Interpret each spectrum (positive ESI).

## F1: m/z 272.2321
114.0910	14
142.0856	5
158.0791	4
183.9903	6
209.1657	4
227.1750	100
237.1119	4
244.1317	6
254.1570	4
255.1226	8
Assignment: Precursor loses C2H7N to 227.1750. Low-mass fragments fit 114.0910 C6H12NO+. Tentative formulas, best first: C14H30N3O2+ 0.19. Retention time: 151 s.

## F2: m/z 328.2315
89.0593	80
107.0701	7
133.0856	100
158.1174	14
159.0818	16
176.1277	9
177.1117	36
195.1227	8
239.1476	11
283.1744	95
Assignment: Tentatively CCOCCOCCOCCOCCOCCOCCO (C14H30O7, [M+NH4]+). Confidence 0.61. Retention time: 153 s.
Peak formulas, by exact mass: 89.0593 = C4H9O2+; 107.0701 = C4H11O3+; 133.0856 = C6H13O3+; 158.1174 = C8H16NO2+; 176.1277 = C8H18NO3+; 177.1117 = C8H17O4+; 195.1227 = C8H19O5+; 239.1476 = C10H23O6+ (loss of C4H11NO); 283.1744 = C12H27O7+ (loss of C2H7N)
Ranked candidates for C14H30O7 [M+NH4]+: CCOCCOCCOCCOCCOCCOCCO (61%); none of these (39%)

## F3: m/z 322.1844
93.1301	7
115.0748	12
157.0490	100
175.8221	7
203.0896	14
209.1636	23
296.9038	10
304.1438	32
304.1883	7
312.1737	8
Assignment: Low-mass fragments fit 115.0748 C6H11O2+. Retention time: 189 s.

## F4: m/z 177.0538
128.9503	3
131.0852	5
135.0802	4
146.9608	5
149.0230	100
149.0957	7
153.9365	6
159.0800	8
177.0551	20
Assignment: Ion formula probably C10H9O3+. Confidence 0.57. Retention time: 192 s.
Peak formulas, by exact mass: 149.0230 = C8H5O3+ (loss of C2H4); 177.0551 = C10H9O3+ precursor
Ranked candidates for C10H10O4 [M+H-H2O]+: Monoethyl phthalate, CCOC(=O)c1ccccc1C(=O)O (12%); none of these (88%)

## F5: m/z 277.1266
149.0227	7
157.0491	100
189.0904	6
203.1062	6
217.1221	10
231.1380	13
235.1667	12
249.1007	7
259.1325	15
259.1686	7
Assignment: [M+H]+ of C12H20O7; probably Triethyl citrate, CCOC(=O)CC(O)(CC(=O)OCC)C(=O)OCC or a near isomer. Confidence 0.76. Retention time: 230 s.
Peak formulas, by exact mass: 149.0227 = C8H5O3+; 157.0491 = C7H9O4+
Ranked candidates for C12H20O7 [M+H]+: Triethyl citrate, CCOC(=O)CC(O)(CC(=O)OCC)C(=O)OCC (29%); diethyl 3-hydroxy-3-(2-methoxyacetyl)pentanedioate, CCOC(=O)CC(O)(CC(=O)OCC)C(=O)COC (3%); none of these (68%)

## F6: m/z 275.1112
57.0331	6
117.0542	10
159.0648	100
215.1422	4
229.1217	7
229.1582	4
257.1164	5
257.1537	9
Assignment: Ion formula probably C12H19O7+. Confidence 0.57. Retention time: 237 s.
Peak formulas, by exact mass: 57.0331 = C3H5O+; 117.0542 = C5H9O3+; 159.0648 = C7H11O4+
Ranked candidates for C12H18O7 [M+H]+: 2,3-diacetyloxypropyl 4-oxopentanoate, CC(=O)CCC(=O)OCC(COC(C)=O)OC(C)=O (9%); CC(=O)CCC(=O)OC(COC(C)=O)COC(C)=O (in silico) (8%); none of these (83%)

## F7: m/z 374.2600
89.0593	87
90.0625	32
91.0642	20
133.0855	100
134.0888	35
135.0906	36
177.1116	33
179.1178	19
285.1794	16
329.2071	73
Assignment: Low-mass fragments fit 133.0855 C6H13O3+, 89.0593 C4H9O2+. Often a marker: 133.0855 (polyethylene glycol unit), 89.0593 (polyethylene glycol unit); isomers are possible. Retention time: 242 s.

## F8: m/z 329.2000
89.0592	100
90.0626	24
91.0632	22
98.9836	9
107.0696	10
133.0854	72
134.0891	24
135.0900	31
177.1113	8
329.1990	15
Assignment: Low-mass fragments fit 107.0696 C4H11O3+, 89.0592 C4H9O2+. Often a marker: 89.0592 (polyethylene glycol unit); isomers are possible. Retention time: 242 s.

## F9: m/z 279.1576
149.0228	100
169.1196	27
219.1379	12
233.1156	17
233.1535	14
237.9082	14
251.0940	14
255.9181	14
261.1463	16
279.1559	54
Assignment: Precursor loses CH2O2 to 233.1535, C2H6O to 233.1156, C2H4O2 to 219.1379. Tentative formulas, best first: C16H23O4+ 0.62. If right, neutral C16H22O4, [M+H]+. Assuming C16H23O4+: peaks explained: 233.1535 C15H21O2+, 233.1156 C14H17O3+, 219.1379 C14H19O2+, 149.0228 C8H5O3+. Retention time: 255 s.

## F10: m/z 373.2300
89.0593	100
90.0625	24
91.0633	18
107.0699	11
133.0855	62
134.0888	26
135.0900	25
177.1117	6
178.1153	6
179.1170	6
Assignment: Low-mass fragments fit 133.0855 C6H13O3+, 107.0699 C4H11O3+, 89.0593 C4H9O2+. Often a marker: 133.0855 (polyethylene glycol unit), 89.0593 (polyethylene glycol unit); isomers are possible. Retention time: 278 s.

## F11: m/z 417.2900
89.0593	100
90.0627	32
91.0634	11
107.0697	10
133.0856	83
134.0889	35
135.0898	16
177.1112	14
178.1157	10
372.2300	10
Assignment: Low-mass fragments fit 133.0856 C6H13O3+, 107.0697 C4H11O3+, 89.0593 C4H9O2+. Often a marker: 133.0856 (polyethylene glycol unit), 89.0593 (polyethylene glycol unit); isomers are possible. Retention time: 284 s.

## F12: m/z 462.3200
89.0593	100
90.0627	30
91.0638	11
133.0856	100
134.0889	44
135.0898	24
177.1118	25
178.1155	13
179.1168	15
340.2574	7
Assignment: Low-mass fragments fit 133.0856 C6H13O3+, 89.0593 C4H9O2+. Often a marker: 133.0856 (polyethylene glycol unit), 89.0593 (polyethylene glycol unit); isomers are possible. Retention time: 288 s.

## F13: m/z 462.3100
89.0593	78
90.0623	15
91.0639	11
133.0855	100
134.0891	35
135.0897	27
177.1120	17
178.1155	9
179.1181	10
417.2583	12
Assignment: Low-mass fragments fit 133.0855 C6H13O3+, 89.0593 C4H9O2+. Often a marker: 133.0855 (polyethylene glycol unit), 89.0593 (polyethylene glycol unit); isomers are possible. Retention time: 289 s.

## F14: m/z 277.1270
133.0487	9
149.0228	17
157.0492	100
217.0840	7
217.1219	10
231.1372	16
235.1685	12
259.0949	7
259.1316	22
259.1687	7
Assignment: [M+H]+ of C12H20O7; probably Triethyl citrate, CCOC(=O)CC(O)(CC(=O)OCC)C(=O)OCC or a near isomer. Confidence 0.77. Retention time: 301 s.
Peak formulas, by exact mass: 133.0487 = C5H9O4+; 149.0228 = C8H5O3+; 157.0492 = C7H9O4+
Ranked candidates for C12H20O7 [M+H]+: Triethyl citrate, CCOC(=O)CC(O)(CC(=O)OCC)C(=O)OCC (30%); diethyl 3-hydroxy-3-(2-methoxyacetyl)pentanedioate, CCOC(=O)CC(O)(CC(=O)OCC)C(=O)COC (3%); none of these (67%)

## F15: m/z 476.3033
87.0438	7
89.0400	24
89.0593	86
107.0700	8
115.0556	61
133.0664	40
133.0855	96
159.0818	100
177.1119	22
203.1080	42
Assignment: Ion formula C20H46NO11+; adduct and structure open. A better scan would help confirm this. Retention time: 302 s.

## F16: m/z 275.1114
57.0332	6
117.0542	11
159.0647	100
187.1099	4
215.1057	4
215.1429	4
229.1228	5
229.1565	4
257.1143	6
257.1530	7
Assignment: Ion formula probably C12H19O7+. Confidence 0.57. Retention time: 304 s.
Peak formulas, by exact mass: 57.0332 = C3H5O+; 117.0542 = C5H9O3+; 159.0647 = C7H11O4+
Ranked candidates for C12H18O7 [M+H]+: 2,3-diacetyloxypropyl 4-oxopentanoate, CC(=O)CCC(=O)OCC(COC(C)=O)OC(C)=O (9%); CC(=O)CCC(=O)OC(COC(C)=O)COC(C)=O (in silico) (8%); none of these (83%)

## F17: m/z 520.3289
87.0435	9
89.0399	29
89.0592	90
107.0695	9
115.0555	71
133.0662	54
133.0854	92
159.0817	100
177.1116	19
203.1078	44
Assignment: Ion formula C22H50NO12+; adduct and structure open. Retention time: 333 s.

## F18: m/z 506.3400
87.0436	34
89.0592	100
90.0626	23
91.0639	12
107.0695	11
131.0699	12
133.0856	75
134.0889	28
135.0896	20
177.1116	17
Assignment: Low-mass fragments fit 133.0856 C6H13O3+, 131.0699 C6H11O3+, 107.0695 C4H11O3+, 89.0592 C4H9O2+, 87.0436 C4H7O2+. Often a marker: 133.0856 (polyethylene glycol unit), 89.0592 (polyethylene glycol unit); isomers are possible. Retention time: 342 s.

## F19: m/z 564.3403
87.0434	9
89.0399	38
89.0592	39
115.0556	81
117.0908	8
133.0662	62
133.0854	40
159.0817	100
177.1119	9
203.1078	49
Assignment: Low-mass fragments fit 133.0854 C6H13O3+, 117.0908 C6H13O2+, 89.0592 C4H9O2+, 87.0434 C4H7O2+. Often a marker: 133.0854 (polyethylene glycol unit), 89.0592 (polyethylene glycol unit); isomers are possible. Retention time: 345 s.

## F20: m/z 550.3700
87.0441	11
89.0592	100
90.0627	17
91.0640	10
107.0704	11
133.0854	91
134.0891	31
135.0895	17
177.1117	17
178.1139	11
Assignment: Low-mass fragments fit 133.0854 C6H13O3+, 107.0704 C4H11O3+, 89.0592 C4H9O2+, 87.0441 C4H7O2+. Often a marker: 133.0854 (polyethylene glycol unit), 89.0592 (polyethylene glycol unit); isomers are possible. Retention time: 354 s.

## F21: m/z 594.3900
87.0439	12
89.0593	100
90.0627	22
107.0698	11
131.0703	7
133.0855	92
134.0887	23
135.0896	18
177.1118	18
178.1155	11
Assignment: Low-mass fragments fit 133.0855 C6H13O3+, 131.0703 C6H11O3+, 107.0698 C4H11O3+, 89.0593 C4H9O2+, 87.0439 C4H7O2+. Often a marker: 133.0855 (polyethylene glycol unit), 89.0593 (polyethylene glycol unit); isomers are possible. Retention time: 368 s.

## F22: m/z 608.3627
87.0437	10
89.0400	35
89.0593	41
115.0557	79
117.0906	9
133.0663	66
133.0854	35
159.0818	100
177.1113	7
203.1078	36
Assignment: Low-mass fragments fit 133.0854 C6H13O3+, 117.0906 C6H13O2+, 89.0593 C4H9O2+, 87.0437 C4H7O2+. Often a marker: 133.0854 (polyethylene glycol unit), 89.0593 (polyethylene glycol unit); isomers are possible. Retention time: 372 s.

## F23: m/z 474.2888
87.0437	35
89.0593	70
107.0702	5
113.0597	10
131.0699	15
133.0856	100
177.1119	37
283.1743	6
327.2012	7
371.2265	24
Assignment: Likely formula C20H40O11 ([M+NH4]+, ion C20H44NO11+). Confidence 0.87. Retention time: 380 s.
Peak formulas, by exact mass: 87.0437 = C4H7O2+; 89.0593 = C4H9O2+; 107.0702 = C4H11O3+; 113.0597 = C6H9O2+; 131.0699 = C6H11O3+; 133.0856 = C6H13O3+; 177.1119 = C8H17O4+; 283.1743 = C12H27O7+; 327.2012 = C14H31O8+; 371.2265 = C16H35O9+
Ranked candidates for C20H40O11 [M+NH4]+: O=C(O)CCCOCCOCCOCCOCCOCCOCCOCCOCCO (in silico) (7%); COC(=O)CCOCCOCCOCCOCCOCCOCCOCCOCCO (6%); none of these (87%)

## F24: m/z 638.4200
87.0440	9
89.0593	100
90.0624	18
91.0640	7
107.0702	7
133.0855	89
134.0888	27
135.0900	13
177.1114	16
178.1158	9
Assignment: Likely formula C28H58O14 ([M+NH4]+, ion C28H62NO14+). What was isolated is the M+2 isotope of that ion. Confidence 0.76. Retention time: 390 s.

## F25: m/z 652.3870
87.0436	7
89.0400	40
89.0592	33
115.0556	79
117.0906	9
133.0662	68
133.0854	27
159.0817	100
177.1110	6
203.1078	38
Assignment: Low-mass fragments fit 133.0854 C6H13O3+, 117.0906 C6H13O2+, 89.0592 C4H9O2+, 87.0436 C4H7O2+. Often a marker: 133.0854 (polyethylene glycol unit), 89.0592 (polyethylene glycol unit); isomers are possible. Retention time: 397 s.

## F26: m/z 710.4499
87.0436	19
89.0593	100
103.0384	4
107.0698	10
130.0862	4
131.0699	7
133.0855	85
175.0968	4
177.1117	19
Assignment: Likely formula C31H64O16 ([M+NH4]+, ion C31H68NO16+). Confidence 0.86. Retention time: 433 s.
Peak formulas, by exact mass: 87.0436 = C4H7O2+; 89.0593 = C4H9O2+; 103.0384 = C4H7O3+; 107.0698 = C4H11O3+; 131.0699 = C6H11O3+; 133.0855 = C6H13O3+; 175.0968 = C8H15O4+; 177.1117 = C8H17O4+
Ranked candidates for C31H64O16 [M+NH4]+: COCCOCCOCCOCCOCCOCCOCCOCCOCCOCCOCCOCCOCCOCCOCCO (15%); OCCOCCOCCOCCOCCOCCOCCCOCCOCCOCCOCCOCCOCCOCCOCCO (in silico) (3%); CC(COCCOCCOCCOCCOCCOCCOCCO)OCCOCCOCCOCCOCCOCCOCCO (in silico) (3%); OCCOCCOCCOCCOCCOCCOCCOCCCOCCOCCOCCOCCOCCOCCOCCO (in silico) (3%); none of these (76%)

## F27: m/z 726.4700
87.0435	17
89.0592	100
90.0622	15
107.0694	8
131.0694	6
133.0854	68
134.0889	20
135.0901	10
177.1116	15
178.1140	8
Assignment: Low-mass fragments fit 133.0854 C6H13O3+, 107.0694 C4H11O3+, 89.0592 C4H9O2+, 87.0435 C4H7O2+. Often a marker: 133.0854 (polyethylene glycol unit), 89.0592 (polyethylene glycol unit); isomers are possible. Retention time: 438 s.

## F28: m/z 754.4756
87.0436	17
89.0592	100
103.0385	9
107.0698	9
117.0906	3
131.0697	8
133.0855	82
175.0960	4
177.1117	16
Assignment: [M+NH4]+ of C33H68O17; a weak lead is OCCCOCCOCCOCCOCCOCCOCCOCCOCCOCCOCCOCCOCCOCCOCCOCCO or something close to it. Confidence 0.51. Retention time: 455 s.
Peak formulas, by exact mass: 87.0436 = C4H7O2+; 89.0592 = C4H9O2+; 103.0385 = C4H7O3+; 107.0698 = C4H11O3+; 131.0697 = C6H11O3+; 133.0855 = C6H13O3+; 177.1117 = C8H17O4+
Ranked candidates for C33H68O17 [M+NH4]+: COCCOCCOCCOCCOCCOCCOCCOCCOCCOCCOCCOCCOCCOCCOCCOCCO (30%); OCCCOCCOCCOCCOCCOCCOCCOCCOCCOCCOCCOCCOCCOCCOCCOCCO (4%); none of these (66%)

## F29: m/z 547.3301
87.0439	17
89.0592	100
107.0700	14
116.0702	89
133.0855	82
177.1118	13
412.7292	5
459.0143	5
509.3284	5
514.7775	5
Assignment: Likely dodecaethylene glycol, OCCOCCOCCOCCOCCOCCOCCOCCOCCOCCOCCOCCO (C24H50O13, [M+H]+). Class: Organooxygen compounds. A better scan would help confirm this. Confidence 0.72. Retention time: 455 s.
Peak formulas, by exact mass: 87.0439 = C4H7O2+; 89.0592 = C4H9O2+; 107.0700 = C4H11O3+; 133.0855 = C6H13O3+; 177.1118 = C8H17O4+
Ranked candidates for C24H50O13 [M+H]+: dodecaethylene glycol, OCCOCCOCCOCCOCCOCCOCCOCCOCCOCCOCCOCCO (72%); OCCOCCOCCOCCOCCOCCCCOCCOCCOCCOCCOCCOO (3%); none of these (25%)

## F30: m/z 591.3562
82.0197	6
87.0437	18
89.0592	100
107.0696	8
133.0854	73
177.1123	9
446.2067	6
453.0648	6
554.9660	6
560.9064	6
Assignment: Ion formula probably C26H55O14+. Another ion of the same compound would help confirm this. Confidence 0.53. Retention time: 456 s.
Peak formulas, by exact mass: 87.0437 = C4H7O2+; 89.0592 = C4H9O2+; 107.0696 = C4H11O3+; 133.0854 = C6H13O3+; 177.1123 = C8H17O4+

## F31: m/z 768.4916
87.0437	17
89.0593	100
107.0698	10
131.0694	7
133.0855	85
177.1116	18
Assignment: Likely formula C34H70O17 ([M+NH4]+, ion C34H74NO17+). Confidence 0.88. Retention time: 458 s.
Peak formulas, by exact mass: 87.0437 = C4H7O2+; 89.0593 = C4H9O2+; 107.0698 = C4H11O3+; 131.0694 = C6H11O3+; 133.0855 = C6H13O3+; 177.1116 = C8H17O4+
Ranked candidates for C34H70O17 [M+NH4]+: CCC(CO)(COCCOCCOCCOCCOCCOCCOCCO)COCCOCCOCCOCCOCCOCCOCCO (in silico) (7%); CCC(COCCOCCOCCOCCO)(COCCOCCOCCOCCOCCO)COCCOCCOCCOCCOCCO (in silico) (4%); none of these (89%)

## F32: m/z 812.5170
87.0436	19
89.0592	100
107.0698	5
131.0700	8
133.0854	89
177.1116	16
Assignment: Likely formula C36H74O18 ([M+NH4]+, ion C36H78NO18+). Confidence 0.90. Retention time: 469 s.
Peak formulas, by exact mass: 87.0436 = C4H7O2+; 89.0592 = C4H9O2+; 107.0698 = C4H11O3+; 131.0700 = C6H11O3+; 133.0854 = C6H13O3+; 177.1116 = C8H17O4+
Ranked candidates for C36H74O18 [M+NH4]+: CCC(COCCOCCOCCOCCOCCO)(COCCOCCOCCOCCOCCO)COCCOCCOCCOCCOCCO (30%); CCC(COCCOCCOCCOCCO)(COCCOCCOCCOCCO)COCCOCCOCCOCCOCCOCCOCCO (in silico) (5%); CCC(CO)(COCCOCCOCCOCCOCCOCCOCCO)COCCOCCOCCOCCOCCOCCOCCOCCO (in silico) (4%); none of these (61%)

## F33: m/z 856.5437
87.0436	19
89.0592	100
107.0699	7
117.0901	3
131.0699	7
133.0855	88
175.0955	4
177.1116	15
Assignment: Ion formula probably C38H82NO19+. Confidence 0.66. Retention time: 484 s.
Peak formulas, by exact mass: 87.0436 = C4H7O2+; 89.0592 = C4H9O2+; 107.0699 = C4H11O3+; 131.0699 = C6H11O3+; 133.0855 = C6H13O3+; 177.1116 = C8H17O4+
Ranked candidates for C38H78O19 [M+NH4]+: CCC(CO)(COCCOCCOCCOCCOCCOCCOCCOCCO)COCCOCCOCCOCCOCCOCCOCCOCCO (in silico) (8%); OCCOCCOCCOCCOCCOCCOCCOCCOCCCCOCCOCCOCCOCCOCCOCCOCCOCCOCCO (4%); none of these (88%)

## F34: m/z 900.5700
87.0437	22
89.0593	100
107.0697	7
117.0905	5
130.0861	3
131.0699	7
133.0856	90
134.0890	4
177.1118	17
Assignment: Ion formula probably C40H86NO20+. Confidence 0.51. Retention time: 497 s.
Peak formulas, by exact mass: 87.0437 = C4H7O2+; 89.0593 = C4H9O2+; 107.0697 = C4H11O3+; 117.0905 = C6H13O2+; 131.0699 = C6H11O3+; 133.0856 = C6H13O3+; 177.1118 = C8H17O4+

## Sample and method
MS platform: LTQ Orbitrap Elite
This injection: run type: blank
Data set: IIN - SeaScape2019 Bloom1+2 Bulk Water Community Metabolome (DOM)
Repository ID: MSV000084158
